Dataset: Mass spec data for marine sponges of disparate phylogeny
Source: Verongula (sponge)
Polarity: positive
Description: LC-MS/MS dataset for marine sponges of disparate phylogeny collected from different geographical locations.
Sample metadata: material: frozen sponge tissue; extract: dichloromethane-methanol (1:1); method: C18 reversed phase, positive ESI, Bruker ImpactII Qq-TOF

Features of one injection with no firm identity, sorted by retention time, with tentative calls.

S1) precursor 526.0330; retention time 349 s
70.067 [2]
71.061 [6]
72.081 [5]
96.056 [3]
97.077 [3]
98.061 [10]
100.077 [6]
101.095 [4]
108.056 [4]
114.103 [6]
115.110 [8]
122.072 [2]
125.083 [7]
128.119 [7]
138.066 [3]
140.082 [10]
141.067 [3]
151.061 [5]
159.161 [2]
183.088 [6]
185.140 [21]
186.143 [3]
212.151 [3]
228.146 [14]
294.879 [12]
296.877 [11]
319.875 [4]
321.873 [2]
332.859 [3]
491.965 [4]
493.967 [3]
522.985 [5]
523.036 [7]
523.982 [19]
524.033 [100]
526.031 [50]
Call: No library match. Formula: undetermined. Low-mass fragments fit 72.081 C4H10N+, 71.061 C3H7N2+.

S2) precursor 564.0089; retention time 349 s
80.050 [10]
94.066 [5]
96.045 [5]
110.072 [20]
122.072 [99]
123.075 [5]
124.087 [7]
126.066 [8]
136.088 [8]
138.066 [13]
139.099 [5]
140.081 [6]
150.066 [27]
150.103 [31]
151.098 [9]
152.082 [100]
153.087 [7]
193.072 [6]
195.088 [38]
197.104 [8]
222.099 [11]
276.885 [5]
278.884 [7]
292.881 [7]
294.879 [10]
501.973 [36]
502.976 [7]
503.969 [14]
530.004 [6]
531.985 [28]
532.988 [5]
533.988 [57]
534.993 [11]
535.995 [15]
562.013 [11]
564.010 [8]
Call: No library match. Formula: undetermined. Losses from the precursor: CH4O to 531.985. Low-mass fragments fit 94.066 C6H8N+, 80.050 C5H6N+.

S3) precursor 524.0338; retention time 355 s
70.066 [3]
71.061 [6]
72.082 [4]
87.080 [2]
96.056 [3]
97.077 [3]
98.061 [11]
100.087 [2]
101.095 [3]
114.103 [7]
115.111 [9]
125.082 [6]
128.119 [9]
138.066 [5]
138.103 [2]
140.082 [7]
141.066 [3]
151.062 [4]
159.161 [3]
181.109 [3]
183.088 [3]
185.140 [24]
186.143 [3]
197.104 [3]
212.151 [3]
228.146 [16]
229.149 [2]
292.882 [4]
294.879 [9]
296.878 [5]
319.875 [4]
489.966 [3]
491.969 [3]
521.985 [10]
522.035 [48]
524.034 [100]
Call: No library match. Formula: undetermined. Low-mass fragments fit 159.161 C7H19N4+, 97.077 C5H9N2+, 72.082 C4H10N+, 71.061 C3H7N2+, 70.066 C4H8N+.

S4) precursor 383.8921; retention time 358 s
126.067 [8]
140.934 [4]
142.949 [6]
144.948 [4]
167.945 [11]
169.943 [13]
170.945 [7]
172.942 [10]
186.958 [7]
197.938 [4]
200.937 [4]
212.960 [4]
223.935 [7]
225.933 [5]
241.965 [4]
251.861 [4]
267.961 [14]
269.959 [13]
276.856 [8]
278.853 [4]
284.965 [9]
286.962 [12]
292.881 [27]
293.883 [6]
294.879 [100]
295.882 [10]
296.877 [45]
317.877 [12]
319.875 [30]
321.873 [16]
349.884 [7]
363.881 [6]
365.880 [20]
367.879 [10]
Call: Likely inorganic or metal-containing ion. Estimated probability 0.80.

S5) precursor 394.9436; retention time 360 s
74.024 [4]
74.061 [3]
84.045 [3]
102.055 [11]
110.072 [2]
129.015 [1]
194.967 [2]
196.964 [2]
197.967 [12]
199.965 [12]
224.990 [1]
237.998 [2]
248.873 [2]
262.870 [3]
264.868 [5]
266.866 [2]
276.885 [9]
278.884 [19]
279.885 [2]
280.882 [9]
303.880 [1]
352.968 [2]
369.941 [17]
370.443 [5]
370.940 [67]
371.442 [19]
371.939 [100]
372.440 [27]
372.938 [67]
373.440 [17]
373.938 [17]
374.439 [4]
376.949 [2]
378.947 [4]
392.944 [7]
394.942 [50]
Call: Likely inorganic or metal-containing ion. Estimated probability 0.80.

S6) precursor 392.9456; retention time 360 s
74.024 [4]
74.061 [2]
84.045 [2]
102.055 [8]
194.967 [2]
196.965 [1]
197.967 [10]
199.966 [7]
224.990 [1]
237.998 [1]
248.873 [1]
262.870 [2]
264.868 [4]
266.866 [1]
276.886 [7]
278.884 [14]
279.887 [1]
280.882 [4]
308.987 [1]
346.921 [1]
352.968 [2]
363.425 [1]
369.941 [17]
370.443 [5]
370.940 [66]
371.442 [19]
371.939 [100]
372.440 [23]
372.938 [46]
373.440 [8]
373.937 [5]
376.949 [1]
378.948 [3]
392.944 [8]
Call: Likely inorganic or metal-containing ion. Estimated probability 0.80.

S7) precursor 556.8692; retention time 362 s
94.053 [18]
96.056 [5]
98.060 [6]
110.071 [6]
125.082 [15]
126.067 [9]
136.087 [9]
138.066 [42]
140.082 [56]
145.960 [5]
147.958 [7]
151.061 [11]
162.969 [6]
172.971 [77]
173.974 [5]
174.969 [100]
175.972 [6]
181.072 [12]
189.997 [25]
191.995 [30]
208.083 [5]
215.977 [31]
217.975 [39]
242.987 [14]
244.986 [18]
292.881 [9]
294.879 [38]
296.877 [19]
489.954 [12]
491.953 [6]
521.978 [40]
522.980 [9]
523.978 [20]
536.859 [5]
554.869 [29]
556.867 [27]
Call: Likely inorganic or metal-containing ion. Estimated probability 0.80.

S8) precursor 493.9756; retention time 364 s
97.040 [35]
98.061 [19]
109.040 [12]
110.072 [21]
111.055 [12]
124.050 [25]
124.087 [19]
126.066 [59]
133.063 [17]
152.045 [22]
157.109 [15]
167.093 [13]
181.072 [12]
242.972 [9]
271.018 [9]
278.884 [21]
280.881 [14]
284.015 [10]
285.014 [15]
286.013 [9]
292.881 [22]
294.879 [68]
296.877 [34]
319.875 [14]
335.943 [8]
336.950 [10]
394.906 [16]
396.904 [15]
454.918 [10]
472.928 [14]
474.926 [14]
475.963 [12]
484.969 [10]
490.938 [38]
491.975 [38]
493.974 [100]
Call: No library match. Formula: undetermined. Losses from the precursor: H2O to 475.963. Low-mass fragments fit 97.040 C4H5N2O+.

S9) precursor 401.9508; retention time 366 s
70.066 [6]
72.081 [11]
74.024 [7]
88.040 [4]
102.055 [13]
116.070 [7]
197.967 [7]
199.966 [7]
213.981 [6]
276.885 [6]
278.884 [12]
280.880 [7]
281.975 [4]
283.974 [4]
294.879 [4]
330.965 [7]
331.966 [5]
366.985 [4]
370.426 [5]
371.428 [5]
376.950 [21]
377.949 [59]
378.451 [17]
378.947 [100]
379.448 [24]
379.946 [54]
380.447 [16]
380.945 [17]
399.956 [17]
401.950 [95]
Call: Likely inorganic or metal-containing ion. Estimated probability 0.80.

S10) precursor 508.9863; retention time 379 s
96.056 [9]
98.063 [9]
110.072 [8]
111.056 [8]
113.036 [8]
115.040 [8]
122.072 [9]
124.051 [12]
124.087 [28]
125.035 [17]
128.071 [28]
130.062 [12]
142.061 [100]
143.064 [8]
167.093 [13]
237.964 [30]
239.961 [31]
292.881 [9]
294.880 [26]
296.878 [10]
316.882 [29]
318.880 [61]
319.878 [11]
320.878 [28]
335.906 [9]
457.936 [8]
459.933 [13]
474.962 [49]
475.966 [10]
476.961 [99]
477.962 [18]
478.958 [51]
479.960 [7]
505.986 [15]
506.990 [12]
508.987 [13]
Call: Likely inorganic or metal-containing ion. Estimated probability 0.80.

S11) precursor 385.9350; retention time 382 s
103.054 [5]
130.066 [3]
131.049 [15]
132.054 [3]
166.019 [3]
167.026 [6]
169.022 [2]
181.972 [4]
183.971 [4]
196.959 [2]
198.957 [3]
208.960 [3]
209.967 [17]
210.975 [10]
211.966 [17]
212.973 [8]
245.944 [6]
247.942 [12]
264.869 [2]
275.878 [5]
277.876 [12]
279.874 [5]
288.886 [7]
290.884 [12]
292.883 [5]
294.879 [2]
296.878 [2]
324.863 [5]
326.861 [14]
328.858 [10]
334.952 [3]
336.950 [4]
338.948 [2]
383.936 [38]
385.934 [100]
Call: Likely inorganic or metal-containing ion. Estimated probability 0.80.

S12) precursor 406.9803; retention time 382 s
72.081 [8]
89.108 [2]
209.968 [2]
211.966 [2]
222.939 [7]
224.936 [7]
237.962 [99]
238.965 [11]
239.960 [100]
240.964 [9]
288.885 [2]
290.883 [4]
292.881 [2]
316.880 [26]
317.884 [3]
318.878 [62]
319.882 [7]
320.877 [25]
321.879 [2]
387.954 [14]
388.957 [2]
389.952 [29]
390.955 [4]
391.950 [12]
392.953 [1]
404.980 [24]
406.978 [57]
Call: Likely inorganic or metal-containing ion. Estimated probability 0.80.

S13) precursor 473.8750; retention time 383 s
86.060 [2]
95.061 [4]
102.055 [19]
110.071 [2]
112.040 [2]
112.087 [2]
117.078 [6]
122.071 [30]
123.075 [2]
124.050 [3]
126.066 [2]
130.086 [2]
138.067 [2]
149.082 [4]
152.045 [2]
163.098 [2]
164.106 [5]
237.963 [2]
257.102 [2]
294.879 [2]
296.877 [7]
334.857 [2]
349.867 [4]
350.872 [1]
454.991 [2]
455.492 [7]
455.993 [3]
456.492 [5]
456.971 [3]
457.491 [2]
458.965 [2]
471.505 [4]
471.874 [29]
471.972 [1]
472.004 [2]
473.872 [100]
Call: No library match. Formula: undetermined. Low-mass fragments fit 112.040 C5H6NO2+, 102.055 C4H8NO2+, 95.061 C5H7N2+, 86.060 C4H8NO+.

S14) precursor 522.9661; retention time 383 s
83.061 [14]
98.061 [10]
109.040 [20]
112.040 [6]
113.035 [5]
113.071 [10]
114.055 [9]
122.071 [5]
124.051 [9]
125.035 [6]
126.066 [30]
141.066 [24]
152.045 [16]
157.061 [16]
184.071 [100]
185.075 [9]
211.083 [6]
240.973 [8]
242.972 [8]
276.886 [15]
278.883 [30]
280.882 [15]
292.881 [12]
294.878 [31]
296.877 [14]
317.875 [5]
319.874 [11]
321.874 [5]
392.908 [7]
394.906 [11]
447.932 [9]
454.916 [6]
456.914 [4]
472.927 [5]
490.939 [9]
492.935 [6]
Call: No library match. Formula: undetermined. Low-mass fragments fit 114.055 C5H8NO2+, 113.071 C5H9N2O+, 112.040 C5H6NO2+, 83.061 C4H7N2+.

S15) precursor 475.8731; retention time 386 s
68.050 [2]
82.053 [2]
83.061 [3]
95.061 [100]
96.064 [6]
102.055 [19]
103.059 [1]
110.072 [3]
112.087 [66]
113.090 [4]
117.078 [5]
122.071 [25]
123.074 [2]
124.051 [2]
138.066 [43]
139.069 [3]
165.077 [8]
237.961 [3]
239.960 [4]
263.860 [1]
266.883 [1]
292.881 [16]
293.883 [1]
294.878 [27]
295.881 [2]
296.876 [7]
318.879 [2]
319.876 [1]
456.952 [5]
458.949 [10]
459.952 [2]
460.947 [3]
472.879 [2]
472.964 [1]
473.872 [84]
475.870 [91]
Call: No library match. Formula: undetermined. Low-mass fragments fit 102.055 C4H8NO2+, 95.061 C5H7N2+.

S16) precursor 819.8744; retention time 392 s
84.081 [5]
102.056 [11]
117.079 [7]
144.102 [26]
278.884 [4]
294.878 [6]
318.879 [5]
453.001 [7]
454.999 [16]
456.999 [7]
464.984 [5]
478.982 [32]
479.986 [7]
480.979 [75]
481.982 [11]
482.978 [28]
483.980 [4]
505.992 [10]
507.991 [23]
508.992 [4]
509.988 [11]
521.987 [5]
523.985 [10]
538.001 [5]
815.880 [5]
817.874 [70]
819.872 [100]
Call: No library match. Formula: undetermined. Low-mass fragments fit 102.056 C4H8NO2+, 84.081 C5H10N+.
